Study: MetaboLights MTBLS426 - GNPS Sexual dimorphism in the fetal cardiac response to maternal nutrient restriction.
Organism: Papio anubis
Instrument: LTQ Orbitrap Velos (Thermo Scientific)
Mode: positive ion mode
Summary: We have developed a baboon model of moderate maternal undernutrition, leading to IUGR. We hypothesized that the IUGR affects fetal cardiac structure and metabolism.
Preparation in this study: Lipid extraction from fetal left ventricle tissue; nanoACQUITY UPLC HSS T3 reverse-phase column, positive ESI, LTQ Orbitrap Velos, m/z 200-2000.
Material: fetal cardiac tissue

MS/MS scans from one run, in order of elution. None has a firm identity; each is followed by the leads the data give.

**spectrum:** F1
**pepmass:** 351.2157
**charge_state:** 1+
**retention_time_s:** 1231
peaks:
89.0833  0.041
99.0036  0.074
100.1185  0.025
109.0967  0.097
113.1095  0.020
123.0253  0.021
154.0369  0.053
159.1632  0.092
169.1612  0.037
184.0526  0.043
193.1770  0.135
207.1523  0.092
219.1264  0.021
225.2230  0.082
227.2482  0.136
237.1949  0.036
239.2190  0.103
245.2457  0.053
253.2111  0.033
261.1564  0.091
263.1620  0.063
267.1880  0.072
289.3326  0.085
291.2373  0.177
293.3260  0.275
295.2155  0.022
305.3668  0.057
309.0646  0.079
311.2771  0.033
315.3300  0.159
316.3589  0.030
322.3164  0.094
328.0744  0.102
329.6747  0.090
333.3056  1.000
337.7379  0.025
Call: Tentative composition C20H31O5+. Some main peaks are unassigned, so the spectrum may be mixed.

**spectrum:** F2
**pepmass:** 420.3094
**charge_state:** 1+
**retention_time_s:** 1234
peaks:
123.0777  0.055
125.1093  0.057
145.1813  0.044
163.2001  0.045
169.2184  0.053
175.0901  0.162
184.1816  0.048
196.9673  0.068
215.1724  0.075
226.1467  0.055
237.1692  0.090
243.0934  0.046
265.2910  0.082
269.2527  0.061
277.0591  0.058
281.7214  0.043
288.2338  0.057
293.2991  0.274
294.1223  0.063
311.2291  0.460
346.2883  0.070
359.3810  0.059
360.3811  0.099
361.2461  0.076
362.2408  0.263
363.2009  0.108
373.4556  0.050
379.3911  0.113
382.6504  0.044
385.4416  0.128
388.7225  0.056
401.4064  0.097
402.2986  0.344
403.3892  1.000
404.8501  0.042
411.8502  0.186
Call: Tentative composition C25H42NO4+. Some main peaks are unassigned, so the spectrum may be mixed.

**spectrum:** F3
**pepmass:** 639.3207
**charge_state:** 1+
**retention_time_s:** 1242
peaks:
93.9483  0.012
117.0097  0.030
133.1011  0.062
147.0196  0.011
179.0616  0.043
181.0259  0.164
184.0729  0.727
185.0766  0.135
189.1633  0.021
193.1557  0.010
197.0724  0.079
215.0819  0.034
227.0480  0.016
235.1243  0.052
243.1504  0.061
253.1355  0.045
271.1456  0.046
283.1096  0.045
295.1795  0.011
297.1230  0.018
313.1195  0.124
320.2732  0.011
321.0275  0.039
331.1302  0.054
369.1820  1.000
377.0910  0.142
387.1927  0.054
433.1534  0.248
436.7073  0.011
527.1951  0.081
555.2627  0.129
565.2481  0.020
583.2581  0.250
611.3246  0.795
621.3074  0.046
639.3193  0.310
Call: Losses from the precursor: CO to 611.3246, C4H8 to 583.2581. Fragments with one fitting formula: 133.1011 C10H13+.

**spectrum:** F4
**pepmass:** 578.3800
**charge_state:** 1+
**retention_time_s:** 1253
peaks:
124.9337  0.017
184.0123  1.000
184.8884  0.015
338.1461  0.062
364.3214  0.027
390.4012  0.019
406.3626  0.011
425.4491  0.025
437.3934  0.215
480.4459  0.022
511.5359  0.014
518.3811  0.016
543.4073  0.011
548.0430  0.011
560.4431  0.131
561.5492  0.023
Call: Tentative composition C29H57NO8P+. A better scan would help confirm this.

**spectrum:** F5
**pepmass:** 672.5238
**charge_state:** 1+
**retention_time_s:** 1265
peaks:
117.0908  0.014
131.0704  0.034
133.0858  1.000 C6H13O3+
175.0963  0.022
177.1119  0.255 C8H17O4+
184.0730  0.238 C9H12O4+•
221.1382  0.042 C10H21O5+
265.1677  0.012
371.2278  0.010
459.2786  0.028
Call: [M+NH4]+ of C34H70O11; a weak lead is CCCCCCCCCCCCCCOCCOCCOCCOCCOCCOCCOCCOCCOCCOCCO or something close to it.
Candidates for C34H70O11 [M+NH4]+, with the chance of each: 55% CCCCCCCCCCCCCCOCCOCCOCCOCCOCCOCCOCCOCCOCCOCCO | 45% other

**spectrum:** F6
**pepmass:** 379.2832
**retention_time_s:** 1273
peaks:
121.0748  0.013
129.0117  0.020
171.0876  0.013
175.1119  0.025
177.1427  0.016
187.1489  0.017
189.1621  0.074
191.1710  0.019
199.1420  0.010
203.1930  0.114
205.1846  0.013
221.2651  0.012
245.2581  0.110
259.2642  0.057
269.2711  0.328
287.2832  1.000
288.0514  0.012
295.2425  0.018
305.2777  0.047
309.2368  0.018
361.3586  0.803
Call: Ion formula C23H39O4+; adduct and structure open. A better scan would help confirm this. Some main peaks are unassigned, so the spectrum may be mixed.

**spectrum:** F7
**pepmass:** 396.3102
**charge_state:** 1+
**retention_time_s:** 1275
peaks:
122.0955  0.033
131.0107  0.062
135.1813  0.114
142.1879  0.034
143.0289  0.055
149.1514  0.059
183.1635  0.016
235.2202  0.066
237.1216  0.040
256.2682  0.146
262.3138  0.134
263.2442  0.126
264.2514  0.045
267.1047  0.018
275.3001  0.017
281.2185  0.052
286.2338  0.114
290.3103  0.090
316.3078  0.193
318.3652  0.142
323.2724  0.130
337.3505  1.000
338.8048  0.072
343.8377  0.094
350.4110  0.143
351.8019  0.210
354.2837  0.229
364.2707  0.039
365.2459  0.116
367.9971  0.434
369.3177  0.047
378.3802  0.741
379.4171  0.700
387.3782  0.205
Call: Tentative composition C23H42NO4+. A better scan would help confirm this. Some main peaks are unassigned, so the spectrum may be mixed.

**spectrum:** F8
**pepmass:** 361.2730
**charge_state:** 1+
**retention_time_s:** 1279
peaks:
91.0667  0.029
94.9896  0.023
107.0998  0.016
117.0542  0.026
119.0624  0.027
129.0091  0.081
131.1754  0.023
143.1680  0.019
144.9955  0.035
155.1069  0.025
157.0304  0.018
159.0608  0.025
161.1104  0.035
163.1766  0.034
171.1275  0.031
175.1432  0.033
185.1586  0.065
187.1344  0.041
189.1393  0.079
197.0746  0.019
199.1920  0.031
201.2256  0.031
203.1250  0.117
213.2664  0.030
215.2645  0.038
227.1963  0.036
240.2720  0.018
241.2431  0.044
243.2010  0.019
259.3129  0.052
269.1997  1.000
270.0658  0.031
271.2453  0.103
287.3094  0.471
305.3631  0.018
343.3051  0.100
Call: Ion formula C23H37O3+; adduct and structure open. A better scan would help confirm this. Some main peaks are unassigned, so the spectrum may be mixed.

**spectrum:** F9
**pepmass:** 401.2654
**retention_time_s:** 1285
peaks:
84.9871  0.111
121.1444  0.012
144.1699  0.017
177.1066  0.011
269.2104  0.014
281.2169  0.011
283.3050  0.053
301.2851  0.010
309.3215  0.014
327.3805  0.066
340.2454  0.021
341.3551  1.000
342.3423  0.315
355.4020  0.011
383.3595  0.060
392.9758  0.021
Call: Tentative composition C23H38NaO4+. This ion alone may not settle the call. Some main peaks are unassigned, so the spectrum may be mixed.

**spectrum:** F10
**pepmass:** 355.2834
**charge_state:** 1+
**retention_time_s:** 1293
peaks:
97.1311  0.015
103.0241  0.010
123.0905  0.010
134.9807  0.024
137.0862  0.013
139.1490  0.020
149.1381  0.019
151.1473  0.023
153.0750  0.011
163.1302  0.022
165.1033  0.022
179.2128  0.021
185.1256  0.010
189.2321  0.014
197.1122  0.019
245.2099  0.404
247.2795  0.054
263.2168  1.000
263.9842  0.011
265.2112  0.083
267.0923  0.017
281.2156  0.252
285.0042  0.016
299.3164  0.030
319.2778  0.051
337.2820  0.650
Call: Ion formula C21H39O4+; adduct and structure open. A better scan would help confirm this. Some main peaks are unassigned, so the spectrum may be mixed.

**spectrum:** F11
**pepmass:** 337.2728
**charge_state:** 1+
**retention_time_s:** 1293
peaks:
91.0539  0.011 C7H7+
93.0695  0.024 C7H9+
95.0852  0.126 C7H11+
97.1009  0.044 C7H13+
105.0696  0.011 C8H9+
107.0853  0.030 C8H11+
109.1010  0.103 C8H13+
111.0803  0.009 C7H11O+
111.1167  0.020 C8H15+
119.0855  0.019 C9H11+
121.1011  0.042 C9H13+
123.1167  0.069 C9H15+
125.0959  0.010 C8H13O+
129.0546  0.009 C6H9O3+
133.1012  0.034 C10H13+
135.1168  0.036 C10H15+
137.0958  0.008 C9H13O+
137.1324  0.034 C10H17+
139.1117  0.009 C9H15O+ (loss of C12H22O2)
147.1168  0.033 C11H15+ (loss of C10H22O3)
149.1325  0.040 C11H17+ (loss of C10H20O3)
151.1480  0.016 C11H19+ (loss of C10H18O3)
161.1324  0.034 C12H17+ (loss of C9H20O3)
163.1481  0.038 C12H19+ (loss of C9H18O3)
165.1637  0.009 C12H21+ (loss of C9H16O3)
175.1480  0.029 C13H19+ (loss of C8H18O3)
177.1631  0.011 C13H21+ (loss of C8H16O3)
189.1638  0.018 C14H21+ (loss of C7H16O3)
193.1587  0.008 C13H21O+ (loss of C8H16O2)
245.2261  0.068 C18H29+ (loss of C3H8O3)
263.2368  0.165 C18H31O+ (loss of C3H6O2)
277.2009  0.059
278.2031  0.009
295.2115  0.075
296.2140  0.012
337.2735  1.000 C21H37O3+ precursor
Call: Probably MG 18:2, C21H38O4, as [M+H-H2O]+.

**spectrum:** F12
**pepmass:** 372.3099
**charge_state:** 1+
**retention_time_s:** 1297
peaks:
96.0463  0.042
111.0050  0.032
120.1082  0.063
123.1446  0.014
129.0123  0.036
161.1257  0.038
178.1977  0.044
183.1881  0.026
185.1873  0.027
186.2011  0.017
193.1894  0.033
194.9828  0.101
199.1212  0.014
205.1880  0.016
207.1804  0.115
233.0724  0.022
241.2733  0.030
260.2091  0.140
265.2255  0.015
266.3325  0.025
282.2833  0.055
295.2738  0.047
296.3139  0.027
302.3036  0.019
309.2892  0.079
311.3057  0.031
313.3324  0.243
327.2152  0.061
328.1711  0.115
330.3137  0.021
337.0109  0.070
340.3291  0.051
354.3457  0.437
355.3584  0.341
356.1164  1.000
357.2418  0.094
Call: Tentative composition C21H42NO4+. Some main peaks are unassigned, so the spectrum may be mixed.

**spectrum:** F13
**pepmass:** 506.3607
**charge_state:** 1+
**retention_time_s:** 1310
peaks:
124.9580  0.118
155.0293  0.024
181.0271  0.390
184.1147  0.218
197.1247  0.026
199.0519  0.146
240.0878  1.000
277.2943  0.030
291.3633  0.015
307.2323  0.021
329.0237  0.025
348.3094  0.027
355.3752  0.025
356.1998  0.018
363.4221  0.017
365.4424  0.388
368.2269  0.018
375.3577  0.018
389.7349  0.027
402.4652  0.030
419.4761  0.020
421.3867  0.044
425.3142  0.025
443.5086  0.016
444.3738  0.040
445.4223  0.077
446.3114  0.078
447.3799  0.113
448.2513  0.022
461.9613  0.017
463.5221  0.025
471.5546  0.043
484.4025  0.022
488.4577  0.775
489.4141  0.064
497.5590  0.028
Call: Tentative composition C26H53NO6P+. A better scan would help confirm this.

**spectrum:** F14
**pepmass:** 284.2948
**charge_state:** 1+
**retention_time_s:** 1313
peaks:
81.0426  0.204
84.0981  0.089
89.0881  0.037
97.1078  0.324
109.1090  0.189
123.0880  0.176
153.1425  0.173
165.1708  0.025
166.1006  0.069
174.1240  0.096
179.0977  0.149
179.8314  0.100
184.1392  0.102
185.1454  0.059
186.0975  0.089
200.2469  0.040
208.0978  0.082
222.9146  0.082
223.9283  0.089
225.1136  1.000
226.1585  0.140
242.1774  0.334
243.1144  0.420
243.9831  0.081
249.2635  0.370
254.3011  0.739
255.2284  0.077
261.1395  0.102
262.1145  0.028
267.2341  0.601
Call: Tentative composition C18H38NO+. A better scan would help confirm this. Some main peaks are unassigned, so the spectrum may be mixed.

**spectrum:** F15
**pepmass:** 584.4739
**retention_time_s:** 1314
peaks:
123.1169  0.013
131.0703  0.022
133.0858  1.000 C6H13O3+
175.0963  0.012
177.1120  0.365 C8H17O4+
195.1225  0.020
216.1223  0.015
221.1382  0.062 C10H21O5+
239.1490  0.030
265.1643  0.016
283.1750  0.055 C12H27O7+
327.2012  0.065 C14H31O8+
371.2275  0.409 C16H35O9+
376.2662  0.011
476.8172  0.028
533.8354  0.010
Call: Tentative composition C30H66NO9+.
Candidates for C30H62O9 [M+NH4]+, with the chance of each: 47% CCCCCCCCCCCCCCOCCOCCOCCOCCOCCOCCOCCOCCO | 53% other

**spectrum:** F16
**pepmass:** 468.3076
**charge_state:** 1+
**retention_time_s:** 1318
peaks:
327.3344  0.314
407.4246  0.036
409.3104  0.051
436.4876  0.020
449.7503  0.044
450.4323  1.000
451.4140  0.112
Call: Ion formula C22H47NO7P+; adduct and structure open. A better scan would help confirm this. Some main peaks are unassigned, so the spectrum may be mixed.
